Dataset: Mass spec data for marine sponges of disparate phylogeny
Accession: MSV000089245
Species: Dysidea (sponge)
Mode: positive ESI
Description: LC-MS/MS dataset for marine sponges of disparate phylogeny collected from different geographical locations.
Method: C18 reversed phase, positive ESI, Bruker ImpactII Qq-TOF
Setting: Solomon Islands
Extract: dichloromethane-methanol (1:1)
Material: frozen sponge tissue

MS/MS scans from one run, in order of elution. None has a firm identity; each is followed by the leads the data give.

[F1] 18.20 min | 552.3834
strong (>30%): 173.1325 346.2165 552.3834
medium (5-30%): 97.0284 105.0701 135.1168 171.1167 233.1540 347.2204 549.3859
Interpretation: Fragments with one fitting formula: 173.1325 C13H17+, 171.1167 C13H15+, 105.0701 C8H9+, 97.0284 C5H5O2+.

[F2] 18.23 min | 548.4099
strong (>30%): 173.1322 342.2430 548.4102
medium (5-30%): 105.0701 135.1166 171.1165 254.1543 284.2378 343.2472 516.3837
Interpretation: Mass differences fit CH4O to 516.3837. Fragments with one fitting formula: 173.1322 C13H17+, 171.1165 C13H15+, 105.0701 C8H9+.

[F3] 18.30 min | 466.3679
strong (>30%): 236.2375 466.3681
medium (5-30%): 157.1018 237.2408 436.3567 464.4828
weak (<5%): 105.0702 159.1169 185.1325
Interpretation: Mass differences fit CH2O to 436.3567. Formula candidates: C31H48NO2+ (67% of fragment height). Assuming C31H48NO2+: main product ions: 436.3567 C30H46NO+, 236.2375 C16H30N+, 185.1325 C14H17+, 159.1169 C12H15+, 157.1018 C12H13+, 105.0702 C8H9+.

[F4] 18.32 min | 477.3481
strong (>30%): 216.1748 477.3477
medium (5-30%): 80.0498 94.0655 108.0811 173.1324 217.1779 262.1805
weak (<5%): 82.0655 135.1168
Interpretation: Fragments with one fitting formula: 173.1324 C13H17+, 108.0811 C7H10N+, 94.0655 C6H8N+, 82.0655 C5H8N+, 80.0498 C5H6N+. Formula candidates: C31H45N2O2+ (94% of fragment height).

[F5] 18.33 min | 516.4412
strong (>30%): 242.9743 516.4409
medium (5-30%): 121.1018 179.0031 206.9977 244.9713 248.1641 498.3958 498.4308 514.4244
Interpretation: Mass differences fit H2O to 498.4308.

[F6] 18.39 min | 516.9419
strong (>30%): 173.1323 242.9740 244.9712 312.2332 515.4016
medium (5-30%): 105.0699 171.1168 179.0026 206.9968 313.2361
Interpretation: Fragments with one fitting formula: 173.1323 C13H17+, 171.1168 C13H15+, 105.0699 C8H9+.

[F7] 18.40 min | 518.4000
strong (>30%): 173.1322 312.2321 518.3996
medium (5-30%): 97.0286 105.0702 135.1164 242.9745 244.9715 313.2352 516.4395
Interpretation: Fragments with one fitting formula: 173.1322 C13H17+, 105.0702 C8H9+, 97.0286 C5H5O2+.

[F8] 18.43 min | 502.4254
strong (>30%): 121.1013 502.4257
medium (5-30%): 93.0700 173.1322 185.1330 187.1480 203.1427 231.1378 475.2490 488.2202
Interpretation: Fragments with one fitting formula: 173.1322 C13H17+, 93.0700 C7H9+.

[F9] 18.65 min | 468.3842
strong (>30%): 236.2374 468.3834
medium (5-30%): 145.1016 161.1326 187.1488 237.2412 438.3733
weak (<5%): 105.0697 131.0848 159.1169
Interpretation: Mass differences fit CH2O to 438.3733. Fragments with one fitting formula: 161.1326 C12H17+, 159.1169 C12H15+, 145.1016 C11H13+, 131.0848 C10H11+, 105.0697 C8H9+. Formula candidates: C31H50NO2+ (75% of fragment height).

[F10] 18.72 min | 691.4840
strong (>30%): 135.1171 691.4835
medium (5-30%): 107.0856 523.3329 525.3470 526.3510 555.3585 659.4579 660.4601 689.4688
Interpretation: Mass differences fit CH4O to 659.4579. Fragments with one fitting formula: 107.0856 C8H11+.

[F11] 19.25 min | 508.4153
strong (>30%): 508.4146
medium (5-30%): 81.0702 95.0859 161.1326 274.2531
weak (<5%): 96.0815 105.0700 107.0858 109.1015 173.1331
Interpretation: Formula candidates: C34H54NO2+ (91% of fragment height). Assuming C34H54NO2+: main product ions: 274.2531 C19H32N+, 173.1331 C13H17+, 161.1326 C12H17+, 109.1015 C8H13+, 107.0858 C8H11+, 105.0700 C8H9+, 96.0815 C6H10N+, 95.0859 C7H11+, 81.0702 C6H9+.

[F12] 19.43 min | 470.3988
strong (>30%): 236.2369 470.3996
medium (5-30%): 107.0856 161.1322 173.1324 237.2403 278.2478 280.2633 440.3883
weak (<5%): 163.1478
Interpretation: Mass differences fit CH2O to 440.3883. Formula candidates: C31H52NO2+ (89% of fragment height). The first would be C31H51NO2 as [M+H]+. Assuming C31H52NO2+: fragment formulas: 440.3883 C30H50NO+, 280.2633 C18H34NO+, 278.2478 C18H32NO+, 236.2369 C16H30N+, 173.1324 C13H17+, 163.1478 C12H19+, 161.1322 C12H17+, 107.0856 C8H11+.

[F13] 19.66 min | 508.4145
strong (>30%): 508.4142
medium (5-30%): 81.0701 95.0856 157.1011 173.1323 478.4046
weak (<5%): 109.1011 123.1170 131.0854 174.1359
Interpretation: Mass differences fit CH2O to 478.4046. Formula candidates: C34H54NO2+ (92% of fragment height). Assuming C34H54NO2+: peaks explained: 478.4046 C33H52NO+, 173.1323 C13H17+, 157.1011 C12H13+, 131.0854 C10H11+, 123.1170 C9H15+, 109.1011 C8H13+, 95.0856 C7H11+, 81.0701 C6H9+.

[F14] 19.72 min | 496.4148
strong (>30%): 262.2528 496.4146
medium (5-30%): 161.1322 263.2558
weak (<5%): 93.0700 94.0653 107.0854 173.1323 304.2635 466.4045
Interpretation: Mass differences fit CH2O to 466.4045. Formula candidates: C33H54NO2+ (93% of fragment height). Assuming C33H54NO2+: fragment formulas: 466.4045 C32H52NO+, 304.2635 C20H34NO+, 262.2528 C18H32N+, 173.1323 C13H17+, 161.1322 C12H17+, 107.0854 C8H11+, 94.0653 C6H8N+, 93.0700 C7H9+.

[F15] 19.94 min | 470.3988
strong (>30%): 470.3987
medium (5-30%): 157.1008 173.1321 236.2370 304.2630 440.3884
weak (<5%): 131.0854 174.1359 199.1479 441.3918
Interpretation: Mass differences fit CH2O to 440.3884. Formula candidates: C31H52NO2+ (86% of fragment height). The first would be C31H51NO2 as [M+H]+. Assuming C31H52NO2+: peaks explained: 440.3884 C30H50NO+, 304.2630 C20H34NO+, 236.2370 C16H30N+, 199.1479 C15H19+, 173.1321 C13H17+, 157.1008 C12H13+, 131.0854 C10H11+.

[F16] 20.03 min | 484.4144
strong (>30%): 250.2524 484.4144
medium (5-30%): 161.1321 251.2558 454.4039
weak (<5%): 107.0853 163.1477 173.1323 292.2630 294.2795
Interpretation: Mass differences fit CH2O to 454.4039. Formula candidates: C32H54NO2+ (89% of fragment height). The first would be C32H53NO2 as [M+H]+. Assuming C32H54NO2+: assigned ions: 454.4039 C31H52NO+, 294.2795 C19H36NO+, 292.2630 C19H34NO+, 250.2524 C17H32N+, 173.1323 C13H17+, 163.1477 C12H19+, 161.1321 C12H17+, 107.0853 C8H11+.

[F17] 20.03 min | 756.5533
strong (>30%): 184.0731 [C5H15NO4P+]
medium (5-30%): 756.5541 [precursor]
weak (<5%): 185.0775
Interpretation: Likely formula C42H78NO8P ([M+H]+, ion C42H79NO8P+). Likely class: Glycerophospholipids. Confidence 0.98.

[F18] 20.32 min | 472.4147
strong (>30%): 470.3984 472.4145 [precursor]
medium (5-30%): 173.1321 [C13H17+] 236.2378 [C16H30N+]
weak (<5%): 81.0703 [C6H9+] 95.0853 [C7H11+] 107.0849 [C8H11+] 133.1007 [C10H13+] 238.2528 [C16H32N+] 440.3895 [C30H50NO+ loss of CH4O]
Interpretation: Likely formula C31H53NO2 ([M+H]+, ion C31H54NO2+). Confidence 0.75.

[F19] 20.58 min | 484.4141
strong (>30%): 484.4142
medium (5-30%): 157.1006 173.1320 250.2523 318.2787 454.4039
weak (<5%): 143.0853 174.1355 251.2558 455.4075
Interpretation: Mass differences fit CH2O to 454.4039. Formula candidates: C32H54NO2+ (86% of fragment height). The first would be C32H53NO2 as [M+H]+. Assuming C32H54NO2+: assigned ions: 454.4039 C31H52NO+, 318.2787 C21H36NO+, 250.2523 C17H32N+, 173.1320 C13H17+, 157.1006 C12H13+, 143.0853 C11H11+.

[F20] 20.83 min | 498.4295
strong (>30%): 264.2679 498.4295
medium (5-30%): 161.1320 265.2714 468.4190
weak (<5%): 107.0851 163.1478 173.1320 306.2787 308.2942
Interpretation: Mass differences fit CH2O to 468.4190. Formula candidates: C33H56NO2+ (88% of fragment height). Assuming C33H56NO2+: assigned ions: 468.4190 C32H54NO+, 308.2942 C20H38NO+, 306.2787 C20H36NO+, 264.2679 C18H34N+, 173.1320 C13H17+, 163.1478 C12H19+, 161.1320 C12H17+, 107.0851 C8H11+.

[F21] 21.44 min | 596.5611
strong (>30%): 236.2367 [C16H30N+] 578.5494 [C37H72NO3+ loss of H2O]
medium (5-30%): 222.2215 [C15H28N+] 224.2370 [C15H30N+] 225.2394 237.2400 254.2466 [C16H32NO+] 560.5405 [C37H70NO2+ loss of 2 H2O] 579.5524 580.5576
Interpretation: Likely formula C37H73NO4 ([M+H]+, ion C37H74NO4+). Confidence 0.99.

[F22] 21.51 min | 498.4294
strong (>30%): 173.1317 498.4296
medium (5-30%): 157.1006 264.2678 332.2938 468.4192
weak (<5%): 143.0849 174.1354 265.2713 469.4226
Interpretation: Mass differences fit CH2O to 468.4192. Formula candidates: C33H56NO2+ (86% of fragment height). Assuming C33H56NO2+: fragment formulas: 468.4192 C32H54NO+, 332.2938 C22H38NO+, 264.2678 C18H34N+, 173.1317 C13H17+, 157.1006 C12H13+, 143.0849 C11H11+.

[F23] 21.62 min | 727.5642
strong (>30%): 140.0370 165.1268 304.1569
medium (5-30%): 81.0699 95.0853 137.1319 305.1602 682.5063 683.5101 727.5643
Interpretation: Mass differences fit C2H7N to 682.5063. Fragments with one fitting formula: 137.1319 C10H17+, 95.0853 C7H11+, 81.0699 C6H9+.

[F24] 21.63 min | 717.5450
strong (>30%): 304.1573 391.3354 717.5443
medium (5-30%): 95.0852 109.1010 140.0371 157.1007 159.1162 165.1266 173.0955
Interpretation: Fragments with one fitting formula: 159.1162 C12H15+, 157.1007 C12H13+, 109.1010 C8H13+, 95.0852 C7H11+.

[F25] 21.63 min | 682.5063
strong (>30%): 140.0370 [C3H10NO3S+] 304.1571 [C14H26NO4S+]
medium (5-30%): 81.0699 [C6H9+] 95.0854 [C7H11+] 137.1320 [C10H17+] 147.1163 [C11H15+] 165.1267 [C11H17O+] 305.1605 682.5073 [precursor]
weak (<5%): 306.1560
Interpretation: Best ion formula, uncertain: C39H72NO6S+. Confidence 0.65.

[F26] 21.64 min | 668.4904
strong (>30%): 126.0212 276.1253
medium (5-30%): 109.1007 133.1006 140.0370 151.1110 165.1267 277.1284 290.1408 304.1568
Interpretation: Fragments with one fitting formula: 133.1006 C10H13+, 109.1007 C8H13+.
